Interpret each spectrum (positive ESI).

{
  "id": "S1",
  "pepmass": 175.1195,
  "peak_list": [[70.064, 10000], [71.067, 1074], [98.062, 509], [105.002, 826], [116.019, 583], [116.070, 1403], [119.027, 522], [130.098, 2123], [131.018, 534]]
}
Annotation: Mass differences fit CH3NO to 130.098. Fragments with one fitting formula: 116.070 C5H10NO2+. No formula scored well. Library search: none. Retention 14 s.

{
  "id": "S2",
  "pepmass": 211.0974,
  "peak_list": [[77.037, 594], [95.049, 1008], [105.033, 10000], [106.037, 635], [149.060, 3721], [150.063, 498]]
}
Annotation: Likely 2-(2-Hydroxyethoxy)ethyl benzoate, O=C(OCCOCCO)c1ccccc1 (C11H14O4, [M+H]+). Class: Benzene and substituted derivatives. Confidence 0.75. Retention 6 s.
Peaks: 149.060 C9H9O2+ (*CCOC(=O)c1ccccc1); 105.033 C7H5O+ benzoyl; 95.049 C6H7O+ (loss of C5H8O3)
Possible structures for C11H14O4 [M+H]+ (probability): 75% 2-(2-Hydroxyethoxy)ethyl benzoate, O=C(OCCOCCO)c1ccccc1; 25% something else

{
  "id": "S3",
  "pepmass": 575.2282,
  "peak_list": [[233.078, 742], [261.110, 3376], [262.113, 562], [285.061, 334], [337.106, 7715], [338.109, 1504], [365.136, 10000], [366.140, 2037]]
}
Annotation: Ion C31H36NaO9+, likely [M+Na]+ of C31H36O9; structure open. Confidence 0.80. Retention 11 s.
Peaks: 261.110 C13H18NaO4+; 233.078 C11H14NaO4+

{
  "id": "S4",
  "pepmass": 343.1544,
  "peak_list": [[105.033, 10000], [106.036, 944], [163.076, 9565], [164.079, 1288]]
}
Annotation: [M+H]+ of C20H22O5; best candidate, uncertain: Di(propylene glycol) dibenzoate, CC(COCC(C)OC(=O)c1ccccc1)OC(=O)c1ccccc1. Confidence 0.61. Retention 4 s.
Peaks: 163.076 C10H11O2+ (loss of C10H12O3); 105.033 C7H5O+
Possible structures for C20H22O5 [M+H]+ (probability): 61% Di(propylene glycol) dibenzoate, CC(COCC(C)OC(=O)c1ccccc1)OC(=O)c1ccccc1; 11% 2-(2-benzoyloxypropoxy)propyl benzoate, CC(COC(=O)c1ccccc1)OCC(C)OC(=O)c1ccccc1; 10% 3-(3-benzoyloxypropoxy)propyl benzoate, O=C(OCCCOCCCOC(=O)c1ccccc1)c1ccccc1; 9% 2-(1-benzoyloxypropan-2-yloxy)propyl benzoate, CC(COC(=O)c1ccccc1)OC(C)COC(=O)c1ccccc1; 9% something else

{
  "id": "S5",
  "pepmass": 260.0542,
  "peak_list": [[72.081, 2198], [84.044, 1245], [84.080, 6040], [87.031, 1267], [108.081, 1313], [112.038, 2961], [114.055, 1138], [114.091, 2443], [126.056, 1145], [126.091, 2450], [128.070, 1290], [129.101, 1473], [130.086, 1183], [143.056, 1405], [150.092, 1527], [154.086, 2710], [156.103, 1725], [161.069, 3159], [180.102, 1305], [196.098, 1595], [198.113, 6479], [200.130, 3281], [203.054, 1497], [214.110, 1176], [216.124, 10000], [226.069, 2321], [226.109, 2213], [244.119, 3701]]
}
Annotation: Composition C8H15KNO6+; not identified further. This ion alone may not settle the call. Retention 16 s.

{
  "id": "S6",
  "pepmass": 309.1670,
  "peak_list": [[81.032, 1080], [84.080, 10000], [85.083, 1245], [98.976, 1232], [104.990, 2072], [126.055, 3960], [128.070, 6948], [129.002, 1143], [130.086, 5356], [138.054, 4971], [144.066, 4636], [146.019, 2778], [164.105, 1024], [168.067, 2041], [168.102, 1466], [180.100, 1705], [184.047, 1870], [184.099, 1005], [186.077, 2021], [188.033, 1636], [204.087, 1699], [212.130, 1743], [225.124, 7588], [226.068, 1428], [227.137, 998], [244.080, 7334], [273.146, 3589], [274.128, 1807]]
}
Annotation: [M+H]+ of C12H24N2O7; best candidate, uncertain: fructosyl-lysine, NC(CCCCNCC(=O)C(O)C(O)C(O)CO)C(=O)O. Confidence 0.58. Retention 14 s.
Peaks: 274.128 C12H20NO6+ (loss of H2O + NH3); 273.146 C12H21N2O5+ (loss of 2 H2O); 225.124 C11H17N2O3+ (loss of CH8O4); 212.130 C11H18NO3+ (loss of CH7NO4); 204.087 C8H14NO5+ (loss of C4H11NO2); 168.102 C9H14NO2+ (loss of C3H11NO5); 168.067 C8H10NO3+ (loss of C4H15NO4); 144.066 C6H10NO3+ (loss of C6H15NO4); 138.054 C7H8NO2+ (loss of C5H17NO5); 130.086 C6H12NO2+ (loss of C6H13NO5); 129.002 CH5O7+ (loss of C11H20N2); 128.070 C6H10NO2+ (loss of C6H15NO5); 126.055 C6H8NO2+ (loss of C6H17NO5); 84.080 C5H10N+
Possible structures for C12H24N2O7 [M+H]+ (probability): 58% fructosyl-lysine, NC(CCCCNCC(=O)C(O)C(O)C(O)CO)C(=O)O; 5% NC(CCCCNCC1(O)OCC(O)C(O)C1O)C(=O)O; 4% e-Fructoselysine, NC(CCCCNCC1(O)OC(CO)C(O)C1O)C(=O)O; 33% something else

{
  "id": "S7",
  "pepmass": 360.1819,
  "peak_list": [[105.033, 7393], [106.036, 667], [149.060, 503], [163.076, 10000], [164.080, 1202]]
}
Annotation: [M+NH4]+ of C20H22O5; best candidate, uncertain: Di(propylene glycol) dibenzoate, CC(COCC(C)OC(=O)c1ccccc1)OC(=O)c1ccccc1. Class: Benzene and substituted derivatives. Confidence 0.63. Retention 2 s.
Peaks: 163.076 C10H11O2+ (loss of C10H15NO3); 149.060 C9H9O2+; 105.033 C7H5O+
Possible structures for C20H22O5 [M+NH4]+ (probability): 63% Di(propylene glycol) dibenzoate, CC(COCC(C)OC(=O)c1ccccc1)OC(=O)c1ccccc1; 14% 2-(2-benzoyloxypropoxy)propyl benzoate, CC(COC(=O)c1ccccc1)OCC(C)OC(=O)c1ccccc1; 6% 2-(1-benzoyloxypropan-2-yloxy)propyl benzoate, CC(COC(=O)c1ccccc1)OC(C)COC(=O)c1ccccc1; 4% 3-(3-benzoyloxypropoxy)propyl benzoate, O=C(OCCCOCCCOC(=O)c1ccccc1)c1ccccc1; 13% something else

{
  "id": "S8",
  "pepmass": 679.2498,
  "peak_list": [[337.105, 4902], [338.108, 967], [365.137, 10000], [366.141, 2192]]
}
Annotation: Formula candidates: C29H43O18+ (100% of fragment height). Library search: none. Retention 7 s.

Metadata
Organism: Homo sapiens
Mass spectrometer: maXis
Preparation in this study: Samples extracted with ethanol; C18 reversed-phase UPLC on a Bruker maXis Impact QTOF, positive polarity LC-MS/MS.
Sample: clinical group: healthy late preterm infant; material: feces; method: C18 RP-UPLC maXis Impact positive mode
